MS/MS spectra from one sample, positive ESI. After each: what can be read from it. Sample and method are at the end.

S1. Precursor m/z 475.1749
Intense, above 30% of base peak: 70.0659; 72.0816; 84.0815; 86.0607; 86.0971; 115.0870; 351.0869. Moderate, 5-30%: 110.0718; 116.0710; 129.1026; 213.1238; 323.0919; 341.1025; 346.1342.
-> Losses from the precursor: C5H7NO3 to 346.1342. Fragments with one fitting formula: 116.0710 C5H10NO2+, 115.0870 C5H11N2O+, 86.0971 C5H12N+, 86.0607 C4H8NO+, 84.0815 C5H10N+, 72.0816 C4H10N+, 70.0659 C4H8N+. Possible markers: 86.0971 (leucine or isoleucine immonium), 84.0815 (lysine or pipecolate immonium), 70.0659 (proline immonium). Ranked ion formulas (unconfirmed): C19H28N6NaO5S+ (100% of fragment height); C20H31N2O9S+ (97% of fragment height). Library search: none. Eluted at 563 s.

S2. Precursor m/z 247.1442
Intense, above 30% of base peak: 84.0815 [C5H10N+]; 112.1125 [C7H14N+]; 119.0495 [C8H7O+]; 129.1389; 155.1181 [C8H15N2O+ (C6H4O lost)]; 203.0945 [C12H13NO2+•]; 210.1022; 229.2025. Moderate, 5-30%: 58.0661 [C3H8N+]; 72.0816 [C4H10N+]; 120.0577 [C8H8O+•]; 146.0363 [C9H6O2+•]; 175.0668; 212.1761.
-> Ion formula probably C14H19N2O2+. A better scan would help confirm this. (p = 0.77). Eluted at 555 s.

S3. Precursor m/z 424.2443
Intense, above 30% of base peak: 118.0866 [C5H12NO2+]; 231.1707 [C11H23N2O3+]. Moderate, 5-30%: 70.0659 [C4H8N+]; 72.0816 [C4H10N+]; 84.0815 [C5H10N+]; 86.0971 [C5H12N+]; 89.0603; 100.0763 [C5H10NO+]; 110.0718 [C5H8N3+]; 116.0711 [C5H10NO2+]; 128.0710 [C6H10NO2+]; 129.1026 [C6H13N2O+]; 166.0614 [C7H8N3O2+]; 279.1455.
-> C21H34N3O6+; most likely C21H33N3O6 as [M+H]+. No structure assigned. Likely class: Carboxylic acids and derivatives. (p = 0.86). Eluted at 558 s.

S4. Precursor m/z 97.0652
Intense, above 30% of base peak: 97.0653 [C6H9O+ (precursor)]. Moderate, 5-30%: 60.9874; 69.0343 [C4H5O+ (C2H4 lost)]; 69.0707 [C5H9+ (CO lost)]; 78.9978; 79.0550 [C6H7+ (H2O lost)]. Faint, below 5%: 53.0031 [C3HO+ (C3H8 lost)]; 55.0188 [C3H3O+ (C3H6 lost)]; 55.0552 [C4H7+ (C2H2O lost)]; 56.9656; 67.0551 [C5H7+ (CH2O lost)]; 79.0185; 86.0071; 95.0498.
-> Composition C6H9O+; not identified further. (p = 1.00). Eluted at 580 s.
Structure candidates, most likely first: 2-cyclohexen-1-one, O=C1C=CCCC1 as [M+H]+ 10%; 5-hexenoic acid, C=CCCCC(=O)O as [M+H-H2O]+ 3%; other 87%

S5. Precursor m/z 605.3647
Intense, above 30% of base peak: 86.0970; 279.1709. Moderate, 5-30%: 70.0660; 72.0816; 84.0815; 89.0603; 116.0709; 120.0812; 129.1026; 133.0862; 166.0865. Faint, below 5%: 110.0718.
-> Fragments with one fitting formula: 120.0812 C8H10N+, 116.0709 C5H10NO2+, 89.0603 C4H9O2+, 86.0970 C5H12N+, 84.0815 C5H10N+, 72.0816 C4H10N+, 70.0660 C4H8N+. Possible markers: 120.0812 (phenylalanine immonium), 89.0603 (polyethylene glycol unit), 86.0970 (leucine or isoleucine immonium). No formula scored well. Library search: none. Eluted at 559 s.

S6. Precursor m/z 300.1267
Intense, above 30% of base peak: 89.0603; 133.0862. Moderate, 5-30%: 70.0660 [C4H8N+]; 72.0816 [C4H10N+]; 84.0815 [C5H10N+]; 86.0971 [C5H12N+]; 116.0710 [C5H10NO2+]; 117.0702 [C9H9+]; 131.0858 [C10H11+]; 145.0650 [C10H9O+]; 159.0806 [C11H11O+]; 181.0611; 187.0757 [C12H11O2+]; 283.0751.
-> Ion formula probably C14H22NO4S+. (p = 0.78). Eluted at 566 s.

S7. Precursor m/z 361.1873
Intense, above 30% of base peak: 70.0660 [C4H8N+]; 72.0816 [C4H10N+]; 84.0814 [C5H10N+]; 86.0971 [C5H12N+]; 110.0717 [C5H8N3+]; 120.0812 [C8H10N+]; 128.0709 [C6H10NO2+]; 137.0461 [C5H5N4O+]; 343.1760 [C18H23N4O3+ (H2O lost)]; 361.1870 [C18H25N4O4+ (precursor)]. Moderate, 5-30%: 116.0709 [C5H10NO2+]; 155.0705 [C8H11O3+]; 156.0657 [C7H10NO3+]; 174.0764 [C7H12NO4+].
-> Ion formula probably C18H25N4O4+. (p = 0.60). Eluted at 581 s.

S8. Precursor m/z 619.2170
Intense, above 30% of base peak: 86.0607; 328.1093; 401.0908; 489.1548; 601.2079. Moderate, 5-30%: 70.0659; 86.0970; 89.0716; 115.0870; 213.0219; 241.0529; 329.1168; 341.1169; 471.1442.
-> Losses from the precursor: H2O to 601.2079. Fragments with one fitting formula: 115.0870 C5H11N2O+, 89.0716 C3H9N2O+, 86.0970 C5H12N+, 86.0607 C4H8NO+, 70.0659 C4H8N+. Possible markers: 86.0970 (leucine or isoleucine immonium), 70.0659 (proline immonium). No formula scored well. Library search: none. Eluted at 582 s.

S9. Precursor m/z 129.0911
Intense, above 30% of base peak: 55.0552 [C4H7+ (C3H6O2 lost)]; 69.0707 [C5H9+ (C2H4O2 lost)]; 71.0499 [C4H7O+ (C3H6O lost)]; 83.0862 [C6H11+ (CH2O2 lost)]; 111.0445; 111.0808 [C7H11O+ (H2O lost)]. Moderate, 5-30%: 55.0188 [C3H3O+ (C4H10O lost)]; 59.0501 [C3H7O+ (C4H6O lost)]; 72.0816; 83.0498 [C5H7O+ (C2H6O lost)]; 84.0450; 93.0706 [C7H9+ (2 H2O lost)]; 112.1125; 129.0914 [C7H13O2+ (precursor)].
-> C7H13O2+; most likely C7H12O2 as [M+H]+. No structure assigned. (p = 0.90). Eluted at 579 s.

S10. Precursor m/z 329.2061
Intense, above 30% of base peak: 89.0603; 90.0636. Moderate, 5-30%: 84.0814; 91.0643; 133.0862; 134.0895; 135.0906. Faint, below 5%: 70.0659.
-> Fragments with one fitting formula: 89.0603 C4H9O2+, 84.0814 C5H10N+. Possible markers: 89.0603 (polyethylene glycol unit). No formula scored well. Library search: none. Eluted at 558 s.

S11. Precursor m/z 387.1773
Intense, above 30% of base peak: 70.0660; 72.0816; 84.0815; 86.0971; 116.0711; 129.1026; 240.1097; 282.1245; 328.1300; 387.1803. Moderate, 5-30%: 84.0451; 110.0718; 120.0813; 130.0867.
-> Fragments with one fitting formula: 120.0813 C8H10N+, 116.0711 C5H10NO2+, 86.0971 C5H12N+, 84.0815 C5H10N+, 84.0451 C4H6NO+, 72.0816 C4H10N+, 70.0660 C4H8N+. Possible markers: 120.0813 (phenylalanine immonium), 86.0971 (leucine or isoleucine immonium), 84.0815 (lysine or pipecolate immonium). No formula scored well. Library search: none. Eluted at 561 s.

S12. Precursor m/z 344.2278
Intense, above 30% of base peak: 89.0603 [C4H9O2+]; 116.0710; 133.0862 [C6H13O3+]; 326.2275. Moderate, 5-30%: 70.0660; 72.0816; 84.0814; 86.0971; 114.0667; 129.1026; 177.1126 [C8H17O4+]; 204.0657; 308.0443; 325.2238.
-> Ion formula probably C14H34NO8+. (p = 0.89). Eluted at 577 s.

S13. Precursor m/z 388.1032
Intense, above 30% of base peak: 89.0600 [C4H9O2+]; 133.0858; 162.0547 [C9H8NO2+]. Moderate, 5-30%: 165.0544 [C9H9O3+]; 177.1120; 191.0337 [C10H7O4+]; 209.0444 [C10H9O5+]; 352.0813 [C19H14NO6+ (2 H2O lost)].
-> Ion formula probably C19H18NO8+. (p = 0.51). Eluted at 568 s.

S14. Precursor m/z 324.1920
Intense, above 30% of base peak: 191.0818 [C10H11N2O2+]; 307.1295. Moderate, 5-30%: 69.0344 [C4H5O+]; 70.0660 [C4H8N+]; 81.0342 [C5H5O+]; 84.0815 [C5H10N+]; 86.0972 [C5H12N+]; 99.0446 [C5H7O2+]; 193.0500 [C10H9O4+]; 221.0448; 236.1761 [C13H22N3O+ (C3H4O3 lost)]; 278.1870 [C15H24N3O2+ (CH2O2 lost)]; 282.1817 [C14H24N3O3+ (C2H2O lost)]; 324.1909 [C16H26N3O4+ (precursor)].
-> C16H26N3O4+; most likely C16H25N3O4 as [M+H]+. No structure assigned. (p = 0.79). Eluted at 580 s.

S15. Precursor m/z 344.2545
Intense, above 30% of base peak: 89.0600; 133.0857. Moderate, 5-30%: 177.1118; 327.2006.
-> C17H34N3O4+; most likely C17H33N3O4 as [M+H]+. No structure assigned. A better scan would help confirm this. (p = 0.90). Eluted at 557 s.

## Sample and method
Sample origin: Mus musculus
MS platform: Q-Exactive
Study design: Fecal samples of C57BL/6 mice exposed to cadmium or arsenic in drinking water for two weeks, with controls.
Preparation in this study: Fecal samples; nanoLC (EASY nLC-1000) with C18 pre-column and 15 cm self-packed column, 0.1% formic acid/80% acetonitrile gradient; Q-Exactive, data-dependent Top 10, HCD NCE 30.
Sample metadata: strain: C57BL/6; medium: drinking water; material: feces; time: 2 weeks exposure; method: nanoLC Q-Exactive positive DDA
Study: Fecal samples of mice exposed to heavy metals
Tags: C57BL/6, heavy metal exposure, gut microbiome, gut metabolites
